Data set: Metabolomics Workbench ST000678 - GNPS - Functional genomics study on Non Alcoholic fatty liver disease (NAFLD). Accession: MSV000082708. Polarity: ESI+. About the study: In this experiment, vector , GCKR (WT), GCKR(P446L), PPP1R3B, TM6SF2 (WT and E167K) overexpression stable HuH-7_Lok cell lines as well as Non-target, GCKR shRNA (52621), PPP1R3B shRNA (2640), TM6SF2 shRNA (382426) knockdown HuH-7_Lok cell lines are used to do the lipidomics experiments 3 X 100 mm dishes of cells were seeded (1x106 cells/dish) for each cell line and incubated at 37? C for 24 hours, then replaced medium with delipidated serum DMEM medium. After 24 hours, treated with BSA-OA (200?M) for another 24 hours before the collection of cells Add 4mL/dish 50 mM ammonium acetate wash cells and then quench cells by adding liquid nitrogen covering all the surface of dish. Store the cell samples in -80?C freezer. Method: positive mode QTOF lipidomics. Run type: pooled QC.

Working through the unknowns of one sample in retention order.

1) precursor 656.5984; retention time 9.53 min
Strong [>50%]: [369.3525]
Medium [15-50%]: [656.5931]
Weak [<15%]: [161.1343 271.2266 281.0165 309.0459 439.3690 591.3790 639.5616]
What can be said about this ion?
Ion C43H78NO3+, likely [M+NH4]+ of C43H74O3; structure open. Class: Steroids and steroid derivatives. (p = 0.76).
Assigned peaks: 271.2266 = C16H31O3+ | 369.3525 = C27H45+ | 656.5931 = precursor

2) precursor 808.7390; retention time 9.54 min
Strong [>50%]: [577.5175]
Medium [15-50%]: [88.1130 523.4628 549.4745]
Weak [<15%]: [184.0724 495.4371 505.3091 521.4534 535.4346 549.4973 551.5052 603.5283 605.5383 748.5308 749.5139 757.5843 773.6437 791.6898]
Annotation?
Ion C50H98NO6+, likely [M+NH4]+ of C50H94O6; structure open. (p = 0.88).
Assigned peaks: 521.4534 = C33H61O4+ | 549.4745 = C34H63NO4+• | 551.5052 = C35H67O4+ | 577.5175 = C37H69O4+

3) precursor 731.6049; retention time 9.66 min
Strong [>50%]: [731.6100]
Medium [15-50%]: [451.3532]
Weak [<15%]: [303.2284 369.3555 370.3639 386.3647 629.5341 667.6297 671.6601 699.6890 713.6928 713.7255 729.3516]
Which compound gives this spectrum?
Best ion formula, uncertain: C41H84N2O6P+. (p = 0.59).
Assigned peaks: 451.3532 = C24H52O5P+ | 629.5341 = C36H74N2O4P+ | 731.6100 = precursor

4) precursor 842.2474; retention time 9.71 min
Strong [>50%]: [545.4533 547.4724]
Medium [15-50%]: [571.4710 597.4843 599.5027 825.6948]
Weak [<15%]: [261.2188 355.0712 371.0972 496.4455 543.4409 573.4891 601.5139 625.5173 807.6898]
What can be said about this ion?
Likely siloxane background ion. A better scan would help confirm this. (p = 0.93)

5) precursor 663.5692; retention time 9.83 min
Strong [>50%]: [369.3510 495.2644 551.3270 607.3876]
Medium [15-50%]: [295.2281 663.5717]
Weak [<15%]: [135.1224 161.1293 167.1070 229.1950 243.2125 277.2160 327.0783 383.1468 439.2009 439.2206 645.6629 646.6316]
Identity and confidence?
Ion C45H75O3+, likely [M+H]+ of C45H74O3; structure open.

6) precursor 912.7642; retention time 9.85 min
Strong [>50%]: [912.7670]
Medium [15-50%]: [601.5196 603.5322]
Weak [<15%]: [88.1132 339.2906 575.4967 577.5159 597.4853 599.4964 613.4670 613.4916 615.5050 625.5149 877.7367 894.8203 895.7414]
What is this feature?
Best ion formula, uncertain: C57H102NO7+.
Assigned peaks: 577.5159 = C37H69O4+ | 601.5196 = C39H69O4+ | 603.5322 = C39H71O4+ | 625.5149 = C41H69O4+ | 895.7414 = C57H99O7+ | 912.7670 = precursor

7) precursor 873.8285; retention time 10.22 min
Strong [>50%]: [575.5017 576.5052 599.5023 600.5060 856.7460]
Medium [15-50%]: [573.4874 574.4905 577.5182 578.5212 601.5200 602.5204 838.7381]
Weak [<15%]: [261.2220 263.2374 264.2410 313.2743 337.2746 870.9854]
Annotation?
Best ion formula, uncertain: C57H109O5+. A better scan would help confirm this. Some main peaks are unassigned, so the spectrum may be mixed.

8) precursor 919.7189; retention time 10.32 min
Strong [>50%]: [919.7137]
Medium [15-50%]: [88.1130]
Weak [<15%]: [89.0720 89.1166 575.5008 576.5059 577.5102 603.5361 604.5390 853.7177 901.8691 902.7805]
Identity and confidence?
Best ion formula, uncertain: C57H100KO6+. This ion alone may not settle the call.

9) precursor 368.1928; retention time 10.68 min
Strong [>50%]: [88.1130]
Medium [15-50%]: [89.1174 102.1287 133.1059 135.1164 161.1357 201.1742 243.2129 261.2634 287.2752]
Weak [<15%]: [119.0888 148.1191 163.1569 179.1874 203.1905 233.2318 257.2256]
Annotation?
Small ions: 135.1164 C10H15+, 88.1130 C5H14N+. No formula scored well. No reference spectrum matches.

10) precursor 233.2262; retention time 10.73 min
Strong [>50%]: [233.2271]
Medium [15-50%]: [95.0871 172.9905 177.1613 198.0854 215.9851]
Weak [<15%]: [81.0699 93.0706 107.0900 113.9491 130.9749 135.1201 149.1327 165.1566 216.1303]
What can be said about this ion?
Best ion formula, uncertain: C17H29+. Some main peaks are unassigned, so the spectrum may be mixed.

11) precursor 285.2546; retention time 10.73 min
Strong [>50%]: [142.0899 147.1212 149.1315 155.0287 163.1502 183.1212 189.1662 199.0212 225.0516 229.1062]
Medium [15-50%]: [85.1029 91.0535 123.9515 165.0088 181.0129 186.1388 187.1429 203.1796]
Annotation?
No formula scored well. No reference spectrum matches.

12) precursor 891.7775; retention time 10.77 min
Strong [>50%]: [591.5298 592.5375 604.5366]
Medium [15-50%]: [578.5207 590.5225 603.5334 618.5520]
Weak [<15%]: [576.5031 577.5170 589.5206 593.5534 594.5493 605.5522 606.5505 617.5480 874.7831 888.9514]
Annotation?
Best ion formula, uncertain: C57H104NaO5+.
Assigned peaks: 589.5206 = C38H69O4+ | 591.5298 = C36H72NaO4+ | 593.5534 = C38H73O4+ | 605.5522 = C39H73O4+

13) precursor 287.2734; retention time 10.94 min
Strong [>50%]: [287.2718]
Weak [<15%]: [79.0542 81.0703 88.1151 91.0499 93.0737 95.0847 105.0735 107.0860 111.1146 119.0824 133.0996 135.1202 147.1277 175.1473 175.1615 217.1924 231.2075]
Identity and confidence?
The ion is C21H35+.

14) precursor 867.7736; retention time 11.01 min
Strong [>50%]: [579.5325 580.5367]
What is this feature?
The ion is C55H104NaO5+. This ion alone may not settle the call.

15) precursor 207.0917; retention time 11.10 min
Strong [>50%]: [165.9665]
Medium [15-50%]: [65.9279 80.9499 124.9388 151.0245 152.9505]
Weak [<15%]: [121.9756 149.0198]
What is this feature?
Reads as calcium adduct ion (CaC8H18NONa+). (p = 0.67)

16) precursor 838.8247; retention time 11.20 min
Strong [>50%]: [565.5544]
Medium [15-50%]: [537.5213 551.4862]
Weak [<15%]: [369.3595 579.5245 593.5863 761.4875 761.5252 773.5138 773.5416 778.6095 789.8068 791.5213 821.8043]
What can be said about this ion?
No formula scored well. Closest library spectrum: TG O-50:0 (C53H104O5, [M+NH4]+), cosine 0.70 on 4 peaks; too weak to name it.

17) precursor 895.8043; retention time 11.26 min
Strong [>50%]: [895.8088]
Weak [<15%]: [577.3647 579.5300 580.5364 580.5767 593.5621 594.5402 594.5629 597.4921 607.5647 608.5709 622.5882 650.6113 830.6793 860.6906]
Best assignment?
Best ion formula, uncertain: C57H108NaO5+.
Assigned peaks: 579.5300 = C35H72NaO4+ | 593.5621 = C40H74NaO+ | 895.8088 = precursor

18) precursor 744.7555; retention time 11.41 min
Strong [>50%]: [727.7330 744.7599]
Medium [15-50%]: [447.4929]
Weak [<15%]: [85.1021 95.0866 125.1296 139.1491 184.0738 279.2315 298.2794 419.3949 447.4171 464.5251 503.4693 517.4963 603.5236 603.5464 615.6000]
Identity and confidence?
Ion C50H98NO2+, likely [M+NH4]+ of C50H94O2; structure open. (p = 0.81).
Ranked candidates for C50H94O2 [M+NH4]+: dotriacontyl (9Z,12Z,15Z)-octadeca-9,12,15-trienoate, CCC=CCC=CCC=CCCCCCCCC(=O)OCCCCCCCCCCCCCCCCCCCCCCCCCCCCCCCC (0.28) | CCC=CCC=CCC=CCCCCCCCC(=O)OCCCCCCCCCCCCCCCCCCCCCCCCCCCCC(C)CC (0.08) | CCC=CCC=CCC=CCCCCCCCC(=O)OCCCCCCCCCCCCCCCCCCCCCCCCCCCCCC(C)C (0.07) | not listed (0.57)
Assigned peaks: 447.4929 = C32H63+ | 517.4963 = C35H65O2+ | 727.7330 = C50H95O2+ | 744.7599 = precursor

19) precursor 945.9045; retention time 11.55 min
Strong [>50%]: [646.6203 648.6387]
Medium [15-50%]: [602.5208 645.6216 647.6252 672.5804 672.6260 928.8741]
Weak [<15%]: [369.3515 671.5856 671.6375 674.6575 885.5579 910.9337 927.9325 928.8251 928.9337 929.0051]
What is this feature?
Best ion formula, uncertain: C61H118NO5+. What was isolated is the M+1 isotope of that ion. (p = 0.69)

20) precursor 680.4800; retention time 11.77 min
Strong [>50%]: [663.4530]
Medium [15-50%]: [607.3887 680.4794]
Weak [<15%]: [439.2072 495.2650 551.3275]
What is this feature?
[M+NH4]+ of C42H63O4P; probably Tris(2,4-di-tert-butylphenyl)phosphate, CC(C)(C)c1ccc(OP(=O)(Oc2ccc(C(C)(C)C)cc2C(C)(C)C)Oc2ccc(C(C)(C)C)cc2C(C)(C)C)c(C(C)(C)C)c1 or a near isomer. Class: Organic phosphoric acids and derivatives. (p = 0.78).
Ranked candidates for C42H63O4P [M+NH4]+: Tris(2,4-di-tert-butylphenyl)phosphate, CC(C)(C)c1ccc(OP(=O)(Oc2ccc(C(C)(C)C)cc2C(C)(C)C)Oc2ccc(C(C)(C)C)cc2C(C)(C)C)c(C(C)(C)C)c1 (0.36) | tris(3,5-ditert-butylphenyl) phosphate, CC(C)(C)c1cc(OP(=O)(Oc2cc(C(C)(C)C)cc(C(C)(C)C)c2)Oc2cc(C(C)(C)C)cc(C(C)(C)C)c2)cc(C(C)(C)C)c1 (0.04) | not listed (0.60)
Assigned peaks: 495.2650 = C30H40O4P+ | 551.3275 = C34H48O4P+ | 607.3887 = C38H56O4P+ | 663.4530 = C42H64O4P+ | 680.4794 = precursor

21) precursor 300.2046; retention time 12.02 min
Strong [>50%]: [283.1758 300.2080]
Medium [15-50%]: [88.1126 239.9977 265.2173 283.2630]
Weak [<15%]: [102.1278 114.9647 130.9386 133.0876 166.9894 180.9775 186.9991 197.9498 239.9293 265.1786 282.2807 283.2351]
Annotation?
Small ions: 102.1278 C6H16N+, 88.1126 C5H14N+. No formula scored well. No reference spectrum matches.

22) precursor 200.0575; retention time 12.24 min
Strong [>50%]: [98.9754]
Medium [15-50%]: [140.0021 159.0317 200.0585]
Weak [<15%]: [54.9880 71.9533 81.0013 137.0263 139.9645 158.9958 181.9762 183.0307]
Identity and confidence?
Reads as calcium adduct ion (CaC7H14NO3+). (p = 0.58)
